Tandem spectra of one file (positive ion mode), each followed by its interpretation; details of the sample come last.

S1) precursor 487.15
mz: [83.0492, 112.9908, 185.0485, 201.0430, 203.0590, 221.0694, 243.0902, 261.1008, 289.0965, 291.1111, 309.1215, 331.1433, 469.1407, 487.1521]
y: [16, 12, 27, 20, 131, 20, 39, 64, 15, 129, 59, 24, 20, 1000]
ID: Low-mass fragments fit 83.0492 C5H7O+. Eluted at 214 s.

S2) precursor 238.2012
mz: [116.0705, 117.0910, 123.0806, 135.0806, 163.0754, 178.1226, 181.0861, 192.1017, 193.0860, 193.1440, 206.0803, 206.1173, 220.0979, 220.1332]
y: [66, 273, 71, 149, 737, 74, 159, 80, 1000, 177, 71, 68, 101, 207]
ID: Unassigned. Eluted at 216 s.

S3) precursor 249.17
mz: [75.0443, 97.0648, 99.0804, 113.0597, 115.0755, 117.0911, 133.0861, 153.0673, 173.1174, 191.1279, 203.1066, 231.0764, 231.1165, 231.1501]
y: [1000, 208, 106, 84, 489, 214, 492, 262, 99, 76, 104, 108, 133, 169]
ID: Low-mass fragments fit 173.1174 C9H17O3+, 133.0861 C6H13O3+, 117.0911 C6H13O2+, 115.0755 C6H11O2+, 99.0804 C6H11O+, 75.0443 C3H7O2+. Eluted at 222 s.

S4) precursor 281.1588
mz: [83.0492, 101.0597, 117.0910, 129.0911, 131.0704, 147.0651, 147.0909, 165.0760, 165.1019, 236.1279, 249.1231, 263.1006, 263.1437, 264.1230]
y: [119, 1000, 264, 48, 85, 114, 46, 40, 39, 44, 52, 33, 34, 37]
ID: Low-mass fragments fit 131.0704 C6H11O3+, 117.0910 C6H13O2+, 101.0597 C5H9O2+, 83.0492 C5H7O+. Eluted at 217 s.

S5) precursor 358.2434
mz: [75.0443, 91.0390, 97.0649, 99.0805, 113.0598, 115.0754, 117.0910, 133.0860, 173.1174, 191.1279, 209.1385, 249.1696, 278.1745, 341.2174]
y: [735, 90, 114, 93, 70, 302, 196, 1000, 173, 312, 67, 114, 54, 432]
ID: Low-mass fragments fit 133.0860 C6H13O3+, 117.0910 C6H13O2+, 115.0754 C6H11O2+, 113.0598 C6H9O2+, 99.0805 C6H11O+, 97.0649 C6H9O+, 91.0390 C3H7O3+, 75.0443 C3H7O2+. Eluted at 223 s.

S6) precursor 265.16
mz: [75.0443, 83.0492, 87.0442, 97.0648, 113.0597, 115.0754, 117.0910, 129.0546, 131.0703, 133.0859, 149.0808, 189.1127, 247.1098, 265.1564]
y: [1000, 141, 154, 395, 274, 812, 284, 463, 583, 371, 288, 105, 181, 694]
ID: Low-mass fragments fit 133.0859 C6H13O3+, 131.0703 C6H11O3+, 115.0754 C6H11O2+, 87.0442 C4H7O2+, 83.0492 C5H7O+, 75.0443 C3H7O2+. Eluted at 218 s.

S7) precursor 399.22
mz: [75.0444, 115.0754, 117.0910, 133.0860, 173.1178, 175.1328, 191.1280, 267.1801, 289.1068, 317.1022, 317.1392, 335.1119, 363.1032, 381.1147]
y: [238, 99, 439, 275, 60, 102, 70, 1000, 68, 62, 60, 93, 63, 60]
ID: Low-mass fragments fit 173.1178 C9H17O3+, 133.0860 C6H13O3+, 117.0910 C6H13O2+, 115.0754 C6H11O2+, 75.0444 C3H7O2+. Eluted at 224 s.

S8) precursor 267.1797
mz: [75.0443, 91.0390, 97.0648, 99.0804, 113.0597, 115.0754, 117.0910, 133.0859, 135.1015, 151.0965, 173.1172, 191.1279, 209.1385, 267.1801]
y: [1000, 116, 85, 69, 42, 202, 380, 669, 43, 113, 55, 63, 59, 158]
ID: Low-mass fragments fit 151.0965 C6H15O4+, 133.0859 C6H13O3+, 117.0910 C6H13O2+, 97.0648 C6H9O+, 91.0390 C3H7O3+, 75.0443 C3H7O2+. Eluted at 211 s.

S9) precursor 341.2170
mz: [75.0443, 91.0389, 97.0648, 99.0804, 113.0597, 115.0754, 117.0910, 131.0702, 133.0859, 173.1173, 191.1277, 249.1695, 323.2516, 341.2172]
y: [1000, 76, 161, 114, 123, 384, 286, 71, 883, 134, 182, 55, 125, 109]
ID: Low-mass fragments fit 133.0859 C6H13O3+, 131.0702 C6H11O3+, 117.0910 C6H13O2+, 115.0754 C6H11O2+, 113.0597 C6H9O2+, 99.0804 C6H11O+, 97.0648 C6H9O+, 91.0389 C3H7O3+, 75.0443 C3H7O2+. Eluted at 224 s.

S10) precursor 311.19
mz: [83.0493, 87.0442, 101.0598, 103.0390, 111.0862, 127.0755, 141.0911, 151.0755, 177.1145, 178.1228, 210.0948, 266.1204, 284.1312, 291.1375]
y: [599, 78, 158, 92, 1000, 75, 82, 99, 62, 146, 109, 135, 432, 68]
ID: Low-mass fragments fit 103.0390 C4H7O3+, 101.0598 C5H9O2+, 87.0442 C4H7O2+, 83.0493 C5H7O+. Eluted at 222 s.

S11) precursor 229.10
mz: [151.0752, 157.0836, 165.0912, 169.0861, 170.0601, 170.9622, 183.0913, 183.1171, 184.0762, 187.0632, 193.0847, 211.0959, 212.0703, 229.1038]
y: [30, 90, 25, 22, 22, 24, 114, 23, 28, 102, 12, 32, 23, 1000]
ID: Unassigned. Eluted at 222 s.

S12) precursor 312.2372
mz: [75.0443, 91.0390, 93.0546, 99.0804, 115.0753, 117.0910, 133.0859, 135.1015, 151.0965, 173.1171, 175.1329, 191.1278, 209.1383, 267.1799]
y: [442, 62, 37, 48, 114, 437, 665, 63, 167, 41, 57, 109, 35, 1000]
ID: Low-mass fragments fit 151.0965 C6H15O4+, 135.1015 C6H15O3+, 91.0390 C3H7O3+, 75.0443 C3H7O2+. Eluted at 214 s.

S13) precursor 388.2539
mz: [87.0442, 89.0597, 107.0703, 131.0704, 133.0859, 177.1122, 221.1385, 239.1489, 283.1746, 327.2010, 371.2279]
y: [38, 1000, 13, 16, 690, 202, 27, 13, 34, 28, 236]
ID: Low-mass fragments fit 133.0859 C6H13O3+, 89.0597 C4H9O2+. Eluted at 217 s.

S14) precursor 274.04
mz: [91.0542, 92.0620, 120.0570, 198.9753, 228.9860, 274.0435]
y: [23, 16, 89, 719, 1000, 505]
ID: Reads as inorganic or metal-containing ion. (p = 0.80). Eluted at 216 s.

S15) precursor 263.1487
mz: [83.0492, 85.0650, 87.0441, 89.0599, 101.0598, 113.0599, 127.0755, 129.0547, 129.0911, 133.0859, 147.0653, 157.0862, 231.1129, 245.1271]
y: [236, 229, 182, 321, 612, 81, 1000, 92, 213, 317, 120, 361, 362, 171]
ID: Low-mass fragments fit 157.0862 C8H13O3+, 147.0653 C6H11O4+, 133.0859 C6H13O3+, 129.0911 C7H13O2+, 129.0547 C6H9O3+, 127.0755 C7H11O2+, 113.0599 C6H9O2+, 101.0598 C5H9O2+, 89.0599 C4H9O2+, 87.0441 C4H7O2+, 85.0650 C5H9O+, 83.0492 C5H7O+. Eluted at 226 s.

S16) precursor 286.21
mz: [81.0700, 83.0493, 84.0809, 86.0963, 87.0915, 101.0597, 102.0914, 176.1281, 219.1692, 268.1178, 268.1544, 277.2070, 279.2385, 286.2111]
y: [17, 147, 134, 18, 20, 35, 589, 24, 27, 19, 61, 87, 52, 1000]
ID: Low-mass fragments fit 102.0914 C5H12NO+, 84.0809 C5H10N+, 83.0493 C5H7O+. Eluted at 211 s.

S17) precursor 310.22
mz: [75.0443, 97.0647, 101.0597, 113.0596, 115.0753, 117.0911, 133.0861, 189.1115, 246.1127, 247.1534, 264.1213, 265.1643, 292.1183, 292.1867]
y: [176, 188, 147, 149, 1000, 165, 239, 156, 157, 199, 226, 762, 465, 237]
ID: Low-mass fragments fit 101.0597 C5H9O2+, 97.0647 C6H9O+, 75.0443 C3H7O2+. Eluted at 214 s.

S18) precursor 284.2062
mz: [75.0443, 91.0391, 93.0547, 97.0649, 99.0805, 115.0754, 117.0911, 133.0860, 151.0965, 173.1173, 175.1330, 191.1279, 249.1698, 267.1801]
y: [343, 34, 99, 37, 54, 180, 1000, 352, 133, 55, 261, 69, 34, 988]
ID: Low-mass fragments fit 151.0965 C6H15O4+, 99.0805 C6H11O+, 93.0547 C3H9O3+, 75.0443 C3H7O2+. Eluted at 220 s.

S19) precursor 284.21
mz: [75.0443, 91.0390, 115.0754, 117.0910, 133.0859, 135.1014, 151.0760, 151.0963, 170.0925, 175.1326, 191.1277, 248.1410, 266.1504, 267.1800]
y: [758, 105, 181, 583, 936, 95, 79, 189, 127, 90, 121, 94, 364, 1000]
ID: Low-mass fragments fit 170.0925 C7H12N3O2+, 75.0443 C3H7O2+. Eluted at 215 s.

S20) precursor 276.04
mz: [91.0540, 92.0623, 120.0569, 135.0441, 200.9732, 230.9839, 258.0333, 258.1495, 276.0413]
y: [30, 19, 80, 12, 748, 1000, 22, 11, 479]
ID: Reads as inorganic or metal-containing ion. (p = 0.80). Eluted at 212 s.

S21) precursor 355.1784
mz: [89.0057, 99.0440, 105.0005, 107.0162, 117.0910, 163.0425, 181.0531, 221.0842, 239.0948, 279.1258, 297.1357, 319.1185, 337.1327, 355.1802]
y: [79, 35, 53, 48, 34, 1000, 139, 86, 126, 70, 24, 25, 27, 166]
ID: Unassigned. Eluted at 222 s.

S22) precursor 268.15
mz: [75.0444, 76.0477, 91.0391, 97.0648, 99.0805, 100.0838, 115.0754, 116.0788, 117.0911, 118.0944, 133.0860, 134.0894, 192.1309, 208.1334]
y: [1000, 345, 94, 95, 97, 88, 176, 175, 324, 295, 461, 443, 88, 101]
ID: Low-mass fragments fit 133.0860 C6H13O3+, 99.0805 C6H11O+, 97.0648 C6H9O+, 91.0391 C3H7O3+, 75.0444 C3H7O2+. Eluted at 226 s.

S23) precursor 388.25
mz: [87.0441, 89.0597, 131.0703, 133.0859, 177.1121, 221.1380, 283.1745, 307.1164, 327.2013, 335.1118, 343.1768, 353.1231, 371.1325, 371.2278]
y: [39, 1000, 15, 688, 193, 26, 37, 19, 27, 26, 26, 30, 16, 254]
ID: Low-mass fragments fit 133.0859 C6H13O3+, 89.0597 C4H9O2+. Eluted at 212 s.

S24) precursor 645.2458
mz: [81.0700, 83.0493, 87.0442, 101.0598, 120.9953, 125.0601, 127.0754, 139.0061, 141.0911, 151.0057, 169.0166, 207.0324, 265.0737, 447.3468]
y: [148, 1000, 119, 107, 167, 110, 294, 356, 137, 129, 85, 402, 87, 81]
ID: Low-mass fragments fit 141.0911 C8H13O2+, 127.0754 C7H11O2+, 125.0601 C7H9O2+, 101.0598 C5H9O2+, 87.0442 C4H7O2+, 83.0493 C5H7O+, 81.0700 C6H9+. Eluted at 219 s.

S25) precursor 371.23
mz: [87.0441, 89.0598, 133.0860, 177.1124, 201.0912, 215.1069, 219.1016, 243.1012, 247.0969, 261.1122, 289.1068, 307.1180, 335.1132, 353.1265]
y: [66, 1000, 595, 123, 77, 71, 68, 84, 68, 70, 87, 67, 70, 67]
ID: Low-mass fragments fit 133.0860 C6H13O3+, 89.0598 C4H9O2+, 87.0441 C4H7O2+. Eluted at 219 s.

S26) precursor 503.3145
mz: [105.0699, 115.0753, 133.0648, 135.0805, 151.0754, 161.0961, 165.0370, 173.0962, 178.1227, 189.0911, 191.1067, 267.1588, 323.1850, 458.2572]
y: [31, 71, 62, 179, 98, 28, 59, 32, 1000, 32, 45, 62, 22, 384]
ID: Low-mass fragments fit 135.0805 C9H11O+, 115.0753 C6H11O2+. Eluted at 213 s.

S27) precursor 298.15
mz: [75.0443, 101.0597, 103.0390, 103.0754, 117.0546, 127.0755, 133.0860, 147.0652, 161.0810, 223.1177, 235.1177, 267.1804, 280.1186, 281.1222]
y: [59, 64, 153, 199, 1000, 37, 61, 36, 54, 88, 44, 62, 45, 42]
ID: Low-mass fragments fit 161.0810 C7H13O4+, 133.0860 C6H13O3+, 117.0546 C5H9O3+, 103.0754 C5H11O2+, 103.0390 C4H7O3+, 101.0597 C5H9O2+, 75.0443 C3H7O2+. Eluted at 213 s.

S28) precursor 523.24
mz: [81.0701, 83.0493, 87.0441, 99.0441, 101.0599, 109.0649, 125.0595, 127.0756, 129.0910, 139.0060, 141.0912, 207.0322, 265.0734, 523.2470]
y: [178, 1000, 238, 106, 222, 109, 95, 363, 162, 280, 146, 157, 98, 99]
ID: Low-mass fragments fit 141.0912 C8H13O2+, 129.0910 C7H13O2+, 127.0756 C7H11O2+, 125.0595 C7H9O2+, 109.0649 C7H9O+, 101.0599 C5H9O2+, 99.0441 C5H7O2+, 87.0441 C4H7O2+, 83.0493 C5H7O+, 81.0701 C6H9+. Eluted at 220 s.

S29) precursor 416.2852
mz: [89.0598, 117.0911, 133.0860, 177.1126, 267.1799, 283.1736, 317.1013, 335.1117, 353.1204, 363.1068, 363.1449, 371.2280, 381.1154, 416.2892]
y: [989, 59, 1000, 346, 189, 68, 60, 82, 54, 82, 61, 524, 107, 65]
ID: Low-mass fragments fit 133.0860 C6H13O3+, 117.0911 C6H13O2+, 89.0598 C4H9O2+. Eluted at 218 s.

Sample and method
Source given for the study: environmental samples
Mass spectrometer: Q Exactive
Preparation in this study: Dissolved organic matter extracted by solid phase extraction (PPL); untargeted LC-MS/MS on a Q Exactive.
Setting: coral reef incubation experiment
Material: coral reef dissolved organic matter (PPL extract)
Extract: solid phase extraction PPL
Project: Coral reef DOM - REACTOME Hawaii 2017
Accession: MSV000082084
